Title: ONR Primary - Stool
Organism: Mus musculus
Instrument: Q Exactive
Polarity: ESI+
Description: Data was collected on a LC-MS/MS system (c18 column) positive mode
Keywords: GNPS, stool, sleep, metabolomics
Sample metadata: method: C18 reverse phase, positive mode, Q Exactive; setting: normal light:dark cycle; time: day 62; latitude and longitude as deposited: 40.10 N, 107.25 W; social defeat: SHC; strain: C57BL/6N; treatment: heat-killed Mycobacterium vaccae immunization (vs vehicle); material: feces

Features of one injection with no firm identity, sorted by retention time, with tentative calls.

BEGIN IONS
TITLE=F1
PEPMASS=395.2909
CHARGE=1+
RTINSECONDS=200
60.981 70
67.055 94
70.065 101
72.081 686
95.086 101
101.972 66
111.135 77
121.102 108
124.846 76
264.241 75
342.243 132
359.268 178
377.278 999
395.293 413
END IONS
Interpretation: C22H39N2O4+; most likely C22H38N2O4 as [M+H]+. No structure assigned.

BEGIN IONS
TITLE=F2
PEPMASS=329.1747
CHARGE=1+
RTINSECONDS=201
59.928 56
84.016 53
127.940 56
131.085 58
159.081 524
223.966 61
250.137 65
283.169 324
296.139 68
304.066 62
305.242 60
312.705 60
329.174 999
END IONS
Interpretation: Ion formula C20H25O4+; adduct and structure open. This scan alone may not settle the call.
Fragment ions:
  131.085 = C10H11+ (C10H14O4 lost)
  159.081 = C11H11O+ (C9H14O3 lost)
  283.169 = C19H23O2+ (CH2O2 lost)
  329.174 = precursor
Candidates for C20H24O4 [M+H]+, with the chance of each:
  CC12CCC3c4ccc(O)cc4CCC3C1C(CC(=O)O)CC2=O: 0.30
  CC12CCC3c4ccc(O)cc4CCC3C1CC(CC(=O)O)C2=O: 0.14
  CC12CCC3c4c(cc(O)cc4CC(=O)O)CCC3C1CCC2=O: 0.06
  something else: 0.50

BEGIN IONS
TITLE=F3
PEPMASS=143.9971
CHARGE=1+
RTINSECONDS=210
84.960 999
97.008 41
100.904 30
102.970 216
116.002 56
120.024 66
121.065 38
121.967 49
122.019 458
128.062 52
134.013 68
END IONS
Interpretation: Reads as inorganic or metal-containing ion. This scan alone may not settle the call.

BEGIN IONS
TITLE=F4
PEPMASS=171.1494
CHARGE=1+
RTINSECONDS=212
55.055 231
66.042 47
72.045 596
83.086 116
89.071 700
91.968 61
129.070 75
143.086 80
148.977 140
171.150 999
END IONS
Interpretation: C9H19N2O+; most likely C9H18N2O as [M+H]+. No structure assigned.
Fragment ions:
  55.055 = C4H7+ (C5H12N2O lost)
  72.045 = C3H6NO+ (C6H13N lost)
  83.086 = C6H11+ (C3H8N2O lost)
  89.071 = C3H9N2O+ (C6H10 lost)
  171.150 = precursor
Candidates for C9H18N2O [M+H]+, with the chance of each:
  3-Cyclohexyl-1,1-dimethylurea, CN(C)C(=O)NC1CCCCC1: 0.27
  something else: 0.73

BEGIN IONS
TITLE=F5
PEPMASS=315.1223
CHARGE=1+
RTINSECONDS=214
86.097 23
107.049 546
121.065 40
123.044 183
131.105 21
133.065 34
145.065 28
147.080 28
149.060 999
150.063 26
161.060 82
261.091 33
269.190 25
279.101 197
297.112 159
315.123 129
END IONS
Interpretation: C18H19O5+; most likely C18H18O5 as [M+H]+. No structure assigned. Likely class: Furanoid lignans.
Fragment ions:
  107.049 = C7H7O+
  121.065 = C8H9O+ (C10H10O4 lost)
  123.044 = C7H7O2+ (C11H12O3 lost)
  149.060 = C9H9O2+ (C9H10O3 lost)
  161.060 = C10H9O2+ (C8H10O3 lost)
  279.101 = C18H15O3+ (2 H2O lost)
  297.112 = C18H17O4+ (H2O lost)
  315.123 = precursor
Candidates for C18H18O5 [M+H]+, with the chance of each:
  4-Hydroxyenterolactone, O=C1OCC(Cc2cccc(O)c2)C1Cc1ccc(O)c(O)c1: 0.23
  4'-Hydroxyenterolactone, O=C1OCC(Cc2ccc(O)c(O)c2)C1Cc1cccc(O)c1: 0.20
  5-Hydroxyenterolactone, O=C1OCC(Cc2cccc(O)c2)C1Cc1cc(O)cc(O)c1: 0.06
  2'-Hydroxyenterolactone, O=C1OCC(Cc2cccc(O)c2O)C1Cc1cccc(O)c1: 0.05
  something else: 0.46

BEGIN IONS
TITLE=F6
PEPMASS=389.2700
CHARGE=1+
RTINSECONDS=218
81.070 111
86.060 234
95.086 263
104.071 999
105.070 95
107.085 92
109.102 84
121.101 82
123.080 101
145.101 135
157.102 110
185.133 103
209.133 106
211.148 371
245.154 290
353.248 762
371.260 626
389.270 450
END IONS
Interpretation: Tentative composition C24H37O4+.
Fragment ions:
  81.070 = C6H9+
  95.086 = C7H11+
  105.070 = C8H9+
  107.085 = C8H11+
  109.102 = C8H13+
  121.101 = C9H13+
  123.080 = C8H11O+
  145.101 = C11H13+
  157.102 = C12H13+
  185.133 = C14H17+
  209.133 = C16H17+ (C8H20O4 lost)
  211.148 = C16H19+ (C8H18O4 lost)
  245.154 = C16H21O2+ (C8H16O2 lost)
  353.248 = C24H33O2+ (2 H2O lost)
  371.260 = C24H35O3+ (H2O lost)
  389.270 = precursor

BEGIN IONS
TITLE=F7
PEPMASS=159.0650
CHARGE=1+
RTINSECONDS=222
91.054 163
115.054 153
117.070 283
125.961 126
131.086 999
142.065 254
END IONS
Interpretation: Tentative composition C7H11O4+. This scan alone may not settle the call.

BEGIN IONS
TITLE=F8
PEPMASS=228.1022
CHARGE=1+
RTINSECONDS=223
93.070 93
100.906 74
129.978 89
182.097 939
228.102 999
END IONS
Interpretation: C14H14NO2+; most likely C14H13NO2 as [M+H]+. No structure assigned.
Fragment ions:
  93.070 = C7H9+ (C7H5NO2 lost)
  182.097 = C13H12N+ (CH2O2 lost)
  228.102 = precursor

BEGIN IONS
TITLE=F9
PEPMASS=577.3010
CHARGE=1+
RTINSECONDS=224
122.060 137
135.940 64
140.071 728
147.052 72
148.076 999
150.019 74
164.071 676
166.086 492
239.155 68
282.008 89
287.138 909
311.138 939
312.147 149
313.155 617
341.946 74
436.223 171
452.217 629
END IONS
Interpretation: Tentative composition C32H41N4O6+.
Fragment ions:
  122.060 = C7H8NO+
  140.071 = C7H10NO2+
  148.076 = C9H10NO+
  150.019 = C7H4NO3+
  164.071 = C9H10NO2+
  166.086 = C9H12NO2+
  239.155 = C16H19N2+
  287.138 = C16H19N2O3+
  312.147 = C18H20N2O3+•
  313.155 = C18H21N2O3+
  436.223 = C25H30N3O4+ (C7H11NO2 lost)
  452.217 = C25H30N3O5+ (C7H11NO lost)

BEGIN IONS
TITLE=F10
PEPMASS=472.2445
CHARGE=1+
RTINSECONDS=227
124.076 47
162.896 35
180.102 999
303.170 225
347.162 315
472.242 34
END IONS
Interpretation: Ranked ion formulas (unconfirmed): C25H34N3O6+, score 0.41.

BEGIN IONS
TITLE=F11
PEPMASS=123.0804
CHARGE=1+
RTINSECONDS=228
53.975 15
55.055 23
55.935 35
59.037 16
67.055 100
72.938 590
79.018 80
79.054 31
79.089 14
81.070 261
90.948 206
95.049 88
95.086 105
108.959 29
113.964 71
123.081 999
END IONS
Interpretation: C8H11O+; most likely C8H10O as [M+H]+. No structure assigned.

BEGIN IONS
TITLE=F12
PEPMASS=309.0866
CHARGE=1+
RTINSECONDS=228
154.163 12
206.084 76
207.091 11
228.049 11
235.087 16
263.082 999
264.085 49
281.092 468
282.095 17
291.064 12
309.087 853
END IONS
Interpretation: [M+H]+ of C17H12N2O4, probably Flazin, O=C(O)c1cc2c([nH]c3ccccc32)c(-c2ccc(CO)o2)n1.
Fragment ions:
  263.082 = C16H11N2O2+ (CH2O2 lost)
  281.092 = C16H13N2O3+ (CO lost)
  309.087 = precursor
Candidates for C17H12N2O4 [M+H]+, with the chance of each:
  Flazin, O=C(O)c1cc2c([nH]c3ccccc32)c(-c2ccc(CO)o2)n1: 0.75
  something else: 0.25

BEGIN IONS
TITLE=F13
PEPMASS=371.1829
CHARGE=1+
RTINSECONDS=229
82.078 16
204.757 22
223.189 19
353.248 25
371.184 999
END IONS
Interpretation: Tentative composition C20H28NaO5+. This scan alone may not settle the call.

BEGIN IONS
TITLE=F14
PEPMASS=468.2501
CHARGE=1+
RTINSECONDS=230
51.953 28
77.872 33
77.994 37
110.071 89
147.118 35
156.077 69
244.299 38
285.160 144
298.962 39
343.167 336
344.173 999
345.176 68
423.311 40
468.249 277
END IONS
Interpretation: Ranked ion formulas (unconfirmed): C26H34N3O5+, score 0.10. Small ions: 156.077 C6H10N3O2+, 110.071 C5H8N3+.

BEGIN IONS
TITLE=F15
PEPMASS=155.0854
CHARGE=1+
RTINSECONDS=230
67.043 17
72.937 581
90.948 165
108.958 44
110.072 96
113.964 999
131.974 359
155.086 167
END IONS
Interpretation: Tentative composition C12H11+. Possibly formed in the source. Some main peaks are unassigned, so the spectrum may be mixed.
